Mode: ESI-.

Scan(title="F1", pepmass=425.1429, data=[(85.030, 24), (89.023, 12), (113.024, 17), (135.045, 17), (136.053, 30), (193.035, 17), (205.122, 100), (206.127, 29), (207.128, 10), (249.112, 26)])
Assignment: Neutral losses: C6H8O6 to 249.112. Low-mass fragments fit 113.024 C5H5O3-, 89.023 C3H5O3-, 85.030 C4H5O2-. Commonly read as 113.024 (hexuronic acid or hexose fragment), though other structures fit. Tentative formulas, best first: C14H26N4O9P- (score 0.08, explains 97%). RT 284 s. CE 15.

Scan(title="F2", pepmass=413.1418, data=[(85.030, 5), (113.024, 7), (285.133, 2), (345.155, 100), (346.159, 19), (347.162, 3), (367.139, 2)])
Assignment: Likely formula C16H26O8 ([M-H+HCOONa]-, ion C17H26NaO10-). Another ion of the same compound would help confirm this. Estimated probability 0.90. RT 291 s. CE 15.
Peaks:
m/z 85.030 C4H5O2-
m/z 113.024 C5H5O3-

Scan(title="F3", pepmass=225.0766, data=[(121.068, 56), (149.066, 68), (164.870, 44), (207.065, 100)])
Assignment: The ion is C11H13O5-. RT 303 s. CE 15.

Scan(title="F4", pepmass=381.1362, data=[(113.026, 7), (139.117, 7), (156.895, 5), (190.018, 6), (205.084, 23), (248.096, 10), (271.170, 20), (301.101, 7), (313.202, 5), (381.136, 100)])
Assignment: Low-mass fragments fit 113.026 C5H5O3-. Commonly read as 113.026 (hexuronic acid or hexose fragment), though other structures fit. RT 303 s. CE 15.

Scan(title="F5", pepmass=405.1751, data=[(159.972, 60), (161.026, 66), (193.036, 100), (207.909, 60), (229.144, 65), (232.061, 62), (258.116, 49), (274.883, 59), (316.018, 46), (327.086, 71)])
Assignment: Tentative composition C18H29O10-. Much of the strong signal is not assigned to this ion. RT 306 s. CE 15.

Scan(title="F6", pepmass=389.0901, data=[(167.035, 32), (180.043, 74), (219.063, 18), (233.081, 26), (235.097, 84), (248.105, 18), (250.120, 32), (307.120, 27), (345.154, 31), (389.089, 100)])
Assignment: Likely formula C16H22O9S ([M-H]-, ion C16H21O9S-). Estimated probability 0.71. RT 292 s. CE 15.
Peaks:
m/z 167.035 C8H7O4-
m/z 233.081 C13H13O4-
m/z 235.097 C13H15O4-
m/z 307.120 C16H19O6-
m/z 389.089 C16H21O9S- precursor
Ranked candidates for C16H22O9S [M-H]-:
COc1c(O)c(C)c(CC=C(C)CCC(=O)O)c(OS(=O)(=O)O)c1OC 0.10
none of these 0.90

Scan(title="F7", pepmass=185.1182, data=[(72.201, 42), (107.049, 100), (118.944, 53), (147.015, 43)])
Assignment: The ion is C10H17O3-. Much of the strong signal is not assigned to this ion. RT 309 s. CE 15.

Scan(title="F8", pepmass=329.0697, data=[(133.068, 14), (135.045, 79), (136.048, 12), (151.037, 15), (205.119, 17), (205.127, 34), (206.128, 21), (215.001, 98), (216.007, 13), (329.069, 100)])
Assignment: Tentative composition C17H13O7-. A better scan would help confirm this. Much of the strong signal is not assigned to this ion. RT 299 s. CE 15.

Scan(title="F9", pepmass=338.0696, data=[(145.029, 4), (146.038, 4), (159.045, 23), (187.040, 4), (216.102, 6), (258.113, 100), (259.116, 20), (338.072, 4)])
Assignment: Neutral losses: SO3 to 258.113. Tentative formulas, best first: C15H16NO6S- (score 0.70, explains 76%). If right, neutral C15H17NO6S, [M-H]-. Under C15H16NO6S-: fragments: 258.113 C15H16NO3-, 216.102 C13H14NO2-, 187.040 C11H7O3-, 159.045 C10H7O2-. RT 301 s. CE 15.

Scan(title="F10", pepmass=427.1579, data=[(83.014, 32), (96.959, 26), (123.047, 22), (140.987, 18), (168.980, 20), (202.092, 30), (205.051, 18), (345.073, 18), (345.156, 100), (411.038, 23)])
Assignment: Tentative composition C18H28NaO10-. Another ion of the same compound would help confirm this. Much of the strong signal is not assigned to this ion. RT 289 s. CE 15.

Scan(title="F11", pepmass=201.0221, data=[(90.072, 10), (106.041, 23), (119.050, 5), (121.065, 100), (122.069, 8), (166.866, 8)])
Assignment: Likely formula C8H10O4S ([M-H]-, ion C8H9O4S-). Likely class: Organic sulfuric acids and derivatives. A better scan would help confirm this. Estimated probability 0.92. RT 284 s. CE 15.
Peaks:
m/z 119.050 C8H7O-
m/z 121.065 C8H9O-
Ranked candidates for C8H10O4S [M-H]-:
3-ethylphenyl sulfate, CCc1cccc(OS(=O)(=O)O)c1 0.14
4-ethylphenyl hydrogen sulfate, CCc1ccc(OS(=O)(=O)O)cc1 0.12
none of these 0.74

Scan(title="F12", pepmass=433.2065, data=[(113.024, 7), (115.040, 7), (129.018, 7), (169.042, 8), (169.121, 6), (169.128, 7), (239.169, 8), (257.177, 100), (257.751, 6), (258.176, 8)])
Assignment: Tentative composition C20H33O10-. The call may need more than this one scan. Estimated probability 0.63. RT 309 s. CE 15.
Peaks:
m/z 113.024 C5H5O3-
m/z 115.040 C5H7O3-
m/z 257.177 C14H25O4-

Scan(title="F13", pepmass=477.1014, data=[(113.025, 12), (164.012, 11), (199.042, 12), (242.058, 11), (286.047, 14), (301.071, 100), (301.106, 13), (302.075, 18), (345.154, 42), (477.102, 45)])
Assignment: Likely formula C22H22O12 ([M-H]-, ion C22H21O12-). Estimated probability 0.88. RT 312 s. CE 15.
Peaks:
m/z 113.025 C5H5O3-
m/z 301.071 C16H13O6-
m/z 477.102 C22H21O12- precursor
Ranked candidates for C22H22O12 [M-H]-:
Hesperetin 7-O-glucuronide, COc1ccc(C2CC(=O)c3c(O)cc(OC4OC(C(=O)O)C(O)C(O)C4O)cc3O2)cc1O 0.10
none of these 0.90

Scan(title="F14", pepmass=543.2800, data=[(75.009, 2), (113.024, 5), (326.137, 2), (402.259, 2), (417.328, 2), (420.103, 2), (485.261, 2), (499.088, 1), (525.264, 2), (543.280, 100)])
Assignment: Tentative composition C27H43O11-. RT 300 s. CE 15.

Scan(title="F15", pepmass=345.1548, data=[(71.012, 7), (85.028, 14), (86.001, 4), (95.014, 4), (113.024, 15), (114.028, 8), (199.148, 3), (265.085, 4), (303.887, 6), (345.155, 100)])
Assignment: Tentative composition C16H25O8-. RT 308 s. CE 15.

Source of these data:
Acquired on: Waters SYNAPT G2-S
